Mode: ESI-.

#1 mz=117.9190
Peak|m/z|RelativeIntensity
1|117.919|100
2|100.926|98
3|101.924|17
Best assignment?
Likely inorganic or metal-containing ion. A better scan would help confirm this.

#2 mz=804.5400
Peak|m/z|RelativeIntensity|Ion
1|804.539|100|C43H79ClNO10- precursor
2|768.563|31|C43H78NO10- (HCl lost)
3|89.024|11|C3H5O3-
Which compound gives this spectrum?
Likely the lipid HexCer 37:3;O4 (C43H79NO10, [M+Cl]-). A better scan would help confirm this.

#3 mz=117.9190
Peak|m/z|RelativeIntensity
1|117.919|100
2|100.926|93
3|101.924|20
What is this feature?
Likely inorganic or metal-containing ion. A better scan would help confirm this.

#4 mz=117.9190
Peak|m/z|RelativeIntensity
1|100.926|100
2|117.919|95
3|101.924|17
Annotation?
Likely inorganic or metal-containing ion. A better scan would help confirm this.

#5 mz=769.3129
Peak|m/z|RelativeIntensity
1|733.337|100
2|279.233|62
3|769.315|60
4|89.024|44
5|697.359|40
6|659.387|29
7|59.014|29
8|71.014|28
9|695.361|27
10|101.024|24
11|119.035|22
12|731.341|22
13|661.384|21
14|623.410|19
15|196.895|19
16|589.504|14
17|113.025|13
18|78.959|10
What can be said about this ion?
Mass differences fit HCl to 733.337. Low-mass fragments fit 119.035 C4H7O4-, 113.025 C5H5O3-, 101.024 C4H5O3-, 89.024 C3H5O3-, 71.014 C3H3O2-, 59.014 C2H3O2-. Formula: undetermined. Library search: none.

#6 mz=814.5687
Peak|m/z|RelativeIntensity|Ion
1|768.564|100|C43H78NO10- (CH2O2 lost)
2|89.024|11|C3H5O3-
3|59.013|10|C2H3O2-
4|71.014|7|C3H3O2-
5|101.024|7|C4H5O3-
6|119.035|6|C4H7O4-
7|588.500|5|C37H66NO4-
8|179.056|4|C6H11O6-
9|113.025|3|
10|322.275|3|
What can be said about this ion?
Tentative composition C44H80NO12-.

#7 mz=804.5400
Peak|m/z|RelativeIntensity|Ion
1|804.542|100|C43H79ClNO10- precursor
2|768.564|29|C43H78NO10- (HCl lost)
3|89.024|7|C3H5O3-
4|59.013|4|C2H3O2-
5|119.035|4|C4H7O4-
6|588.499|3|C37H66NO4-
7|71.014|3|C3H3O2-
8|101.025|3|C4H5O3-
9|179.056|3|C6H11O6-
10|768.304|2|
11|322.276|2|C20H36NO2-
12|113.025|2|C5H5O3-
What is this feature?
Likely the lipid HexCer 37:3;O4 (C43H79NO10, [M+Cl]-).

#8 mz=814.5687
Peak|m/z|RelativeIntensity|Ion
1|768.564|100|C43H78NO10- (CH2O2 lost)
2|89.024|15|C3H5O3-
3|59.014|12|C2H3O2-
4|71.014|9|C3H3O2-
5|101.025|8|C4H5O3-
6|119.035|7|C4H7O4-
7|588.500|6|C37H66NO4-
8|113.025|5|C5H5O3-
9|322.274|5|C20H36NO2-
10|179.056|4|C6H11O6-
Identity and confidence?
Tentative composition C44H80NO12-.
